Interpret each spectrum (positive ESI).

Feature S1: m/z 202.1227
202.123	100	precursor
174.092	39	C11H12NO+ loss of C2H4
175.095	3
173.084	2
145.089	1
ID: [M+H]+ of C13H15NO; best candidate, uncertain: 6-ethoxy-2,4-dimethylquinoline, CCOc1ccc2nc(C)cc(C)c2c1. Likely class: Quinolines and derivatives. Retention 6.5 min.
Possible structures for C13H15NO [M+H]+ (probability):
- 0.67 6-ethoxy-2,4-dimethylquinoline, CCOc1ccc2nc(C)cc(C)c2c1
- 0.33 not listed

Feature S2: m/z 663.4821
663.482	100	precursor
351.215	22
407.241	12	C21H36NaO6+
91.930	5
313.276	3	C19H37O3+
59.061	3
57.071	3	C4H9+
352.218	3
71.086	3	C5H11+
81.070	1	C6H9+
95.086	1	C7H11+
408.247	1
563.398	1	C31H56NaO7+
109.102	1	C8H13+
507.369	1
495.267	1
67.055	1
224.743	1
95.068	1
341.235	1
496.274	1
439.926	1
97.102	1
85.102	1
83.086	1
86.097	1
124.010	1
52.075	1
ID: Likely formula C37H68O8 ([M+Na]+, ion C37H68NaO8+). Retention 6.6 min.

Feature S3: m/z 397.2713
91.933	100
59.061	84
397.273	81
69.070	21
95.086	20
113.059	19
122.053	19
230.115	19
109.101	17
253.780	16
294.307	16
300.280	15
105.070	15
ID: Composition C21H42KO4+; not identified further. Another ion of the same compound would help confirm this. Much of the strong signal is not assigned to this ion. Retention 6.6 min.

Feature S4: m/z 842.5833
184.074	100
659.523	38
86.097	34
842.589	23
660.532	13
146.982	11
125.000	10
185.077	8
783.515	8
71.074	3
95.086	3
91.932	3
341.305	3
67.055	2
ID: Small ions: 86.097 C5H12N+. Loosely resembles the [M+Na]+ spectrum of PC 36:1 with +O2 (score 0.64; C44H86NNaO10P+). Retention 6.7 min.

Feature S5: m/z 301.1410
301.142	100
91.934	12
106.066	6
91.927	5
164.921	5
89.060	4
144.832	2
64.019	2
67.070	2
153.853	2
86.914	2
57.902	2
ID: Small ions: 106.066 C7H8N+, 89.060 C4H9O2+, 64.019 C4H2N+. Possible markers: 89.060 (polyethylene glycol unit). Retention 6.7 min.

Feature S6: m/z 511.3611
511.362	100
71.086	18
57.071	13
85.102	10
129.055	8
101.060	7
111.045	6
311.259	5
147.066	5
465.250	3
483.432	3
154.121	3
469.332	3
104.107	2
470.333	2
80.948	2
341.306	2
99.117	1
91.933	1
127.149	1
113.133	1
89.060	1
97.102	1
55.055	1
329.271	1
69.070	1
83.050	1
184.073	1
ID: Small ions: 127.149 C9H19+, 113.133 C8H17+, 104.107 C5H14NO+, 99.117 C7H15+, 85.102 C6H13+, 71.086 C5H11+, 57.071 C4H9+. Retention 6.7 min.

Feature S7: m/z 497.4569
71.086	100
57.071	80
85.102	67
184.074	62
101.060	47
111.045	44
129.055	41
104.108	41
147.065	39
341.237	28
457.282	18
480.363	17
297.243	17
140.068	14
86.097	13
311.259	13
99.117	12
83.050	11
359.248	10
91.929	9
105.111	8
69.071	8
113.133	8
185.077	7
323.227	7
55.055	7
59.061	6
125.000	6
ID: Small ions: 113.133 C8H17+, 104.108 C5H14NO+, 99.117 C7H15+, 86.097 C5H12N+, 85.102 C6H13+, 71.086 C5H11+, 69.071 C5H9+, 59.061 C2H7N2+, 57.071 C4H9+, 55.055 C4H7+. Possible markers: 104.108 (choline). Retention 6.7 min.

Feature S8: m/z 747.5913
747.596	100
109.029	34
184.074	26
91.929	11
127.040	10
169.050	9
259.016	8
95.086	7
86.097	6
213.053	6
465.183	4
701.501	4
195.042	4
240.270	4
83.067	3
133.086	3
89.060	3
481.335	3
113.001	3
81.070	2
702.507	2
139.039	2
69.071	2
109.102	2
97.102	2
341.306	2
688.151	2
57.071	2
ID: Small ions: 109.102 C8H13+, 97.102 C7H13+, 95.086 C7H11+, 89.060 C4H9O2+, 86.097 C5H12N+, 81.070 C6H9+, 69.071 C5H9+, 57.071 C4H9+. Retention 6.8 min.

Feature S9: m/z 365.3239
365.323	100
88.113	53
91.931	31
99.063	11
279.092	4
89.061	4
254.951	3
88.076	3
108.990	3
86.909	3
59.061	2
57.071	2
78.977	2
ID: Small ions: 89.061 C4H9O2+, 88.113 C5H14N+, 88.076 C4H10NO+. Retention 6.8 min.

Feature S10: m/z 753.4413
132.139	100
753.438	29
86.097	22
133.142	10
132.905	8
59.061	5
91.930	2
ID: Small ions: 132.139 C7H18NO+, 86.097 C5H12N+. Retention 6.8 min.

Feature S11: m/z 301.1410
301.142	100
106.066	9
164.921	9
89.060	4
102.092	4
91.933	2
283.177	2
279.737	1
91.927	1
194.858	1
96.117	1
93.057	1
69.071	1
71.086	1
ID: Small ions: 106.066 C7H8N+, 89.060 C4H9O2+, 71.086 C5H11+, 69.071 C5H9+. Possible markers: 89.060 (polyethylene glycol unit). Retention 6.8 min.

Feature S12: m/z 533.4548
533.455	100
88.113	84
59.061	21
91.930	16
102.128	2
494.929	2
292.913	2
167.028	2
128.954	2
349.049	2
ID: Composition C32H62NaO4+; not identified further. Another ion of the same compound would help confirm this. Much of the strong signal is not assigned to this ion. Retention 6.8 min.

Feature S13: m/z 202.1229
202.123	100	precursor
174.092	40	C11H12NO+ loss of C2H4
175.095	3
173.084	2
ID: [M+H]+ of C13H15NO; best candidate, uncertain: 6-ethoxy-2,4-dimethylquinoline, CCOc1ccc2nc(C)cc(C)c2c1. Likely class: Quinolines and derivatives. Retention 6.8 min.
Possible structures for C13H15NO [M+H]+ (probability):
- 0.67 6-ethoxy-2,4-dimethylquinoline, CCOc1ccc2nc(C)cc(C)c2c1
- 0.33 not listed

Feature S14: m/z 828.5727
645.509	100
828.575	55	precursor
86.097	46	C5H12N+
184.074	35
59.061	33
146.982	27	C2H5NaO4P+
646.510	26
769.496	21
91.931	14
770.499	7
81.071	6	C6H9+
88.112	4	C5H14N+
468.276	4	C21H43NO8P+
95.086	4
89.110	3
ID: A weak lead: PC 35:1;O2, C43H84NO10P, [M+Na]+. Retention 6.9 min.

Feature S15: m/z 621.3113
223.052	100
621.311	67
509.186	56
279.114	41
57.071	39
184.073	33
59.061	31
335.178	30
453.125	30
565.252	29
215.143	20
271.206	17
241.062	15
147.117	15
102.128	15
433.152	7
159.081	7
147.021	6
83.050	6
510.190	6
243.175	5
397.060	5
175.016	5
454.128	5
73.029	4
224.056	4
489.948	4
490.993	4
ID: Mass differences fit C4H8 to 565.252. Small ions: 102.128 C6H16N+, 59.061 C2H7N2+, 57.071 C4H9+. Retention 6.9 min.

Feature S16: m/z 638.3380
621.311	100	C33H51O7P2+ loss of NH3
223.052	65
509.184	40	C25H35O7P2+
279.116	27
453.125	23	C21H27O7P2+
57.071	21	C4H9+
622.315	21
565.252	15	C29H43O7P2+ loss of C4H11N
271.206	15	C19H27O+
59.061	14
241.062	10	C11H14O4P+
147.117	9	C11H15+
335.177	9
215.144	9	C15H19O+
510.189	8
91.932	5
69.035	5
397.060	4	C17H19O7P2+
159.080	3
566.250	3
213.164	3
297.125	3
454.131	3
575.438	2
91.928	2
186.115	2
88.112	2
69.921	2
ID: Tentative composition C33H54NO7P2+. Retention 6.9 min.
Possible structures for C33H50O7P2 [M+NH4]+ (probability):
- 0.45 CC(C)(C)c1ccc(OP2OCC3(CO2)COP(=O)(Oc2ccc(C(C)(C)C)cc2C(C)(C)C)OC3)c(C(C)(C)C)c1
- 0.55 not listed

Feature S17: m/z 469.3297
469.328	100	precursor
59.061	39
71.086	35	C5H11+
89.060	30
283.177	20
88.113	19
85.102	19	C6H13+
129.055	18	C6H9O3+
57.071	18	C4H9+
133.086	10
91.934	10
91.928	10
101.060	9	C5H9O2+
111.045	8	C6H7O2+
361.250	6
239.044	5
164.922	5
59.050	5	C3H7O+
200.808	5
70.026	5
ID: Tentative composition C28H46NaO4+. Another ion of the same compound would help confirm this. Retention 6.9 min.

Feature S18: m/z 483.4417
71.086	100	C5H11+
57.071	81	C4H9+
85.102	63	C6H13+
111.045	53	C6H7O2+
89.060	52
91.931	47
129.055	40	C6H9O3+
59.061	35
101.060	35	C5H9O2+
147.065	35	C6H11O4+
297.243	24	C18H33O3+
283.177	22
423.323	19
133.086	18
102.128	7
347.704	6
55.055	6	C4H7+
284.177	6
327.775	5
184.824	5
177.113	5
60.065	4
ID: Likely formula C30H58O4 ([M+H]+, ion C30H59O4+). Likely class: Fatty Acyls. Retention 6.9 min.
Possible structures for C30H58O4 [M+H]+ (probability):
- 0.07 bis(10-methylundecyl) hexanedioate, CC(C)CCCCCCCCCOC(=O)CCCCC(=O)OCCCCCCCCCC(C)C
- 0.04 didodecyl hexanedioate, CCCCCCCCCCCCOC(=O)CCCCC(=O)OCCCCCCCCCCCC
- 0.89 not listed

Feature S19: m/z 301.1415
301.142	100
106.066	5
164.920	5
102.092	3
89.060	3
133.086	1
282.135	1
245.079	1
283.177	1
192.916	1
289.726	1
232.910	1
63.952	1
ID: Mass differences fit C4H8 to 245.079. Small ions: 106.066 C7H8N+, 89.060 C4H9O2+. Possible markers: 89.060 (polyethylene glycol unit). Retention 7.0 min.

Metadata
Mass spectrometer: Q-Exactive
Preparation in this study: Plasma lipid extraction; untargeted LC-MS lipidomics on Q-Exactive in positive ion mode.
Run details: run type: pooled QC
Study: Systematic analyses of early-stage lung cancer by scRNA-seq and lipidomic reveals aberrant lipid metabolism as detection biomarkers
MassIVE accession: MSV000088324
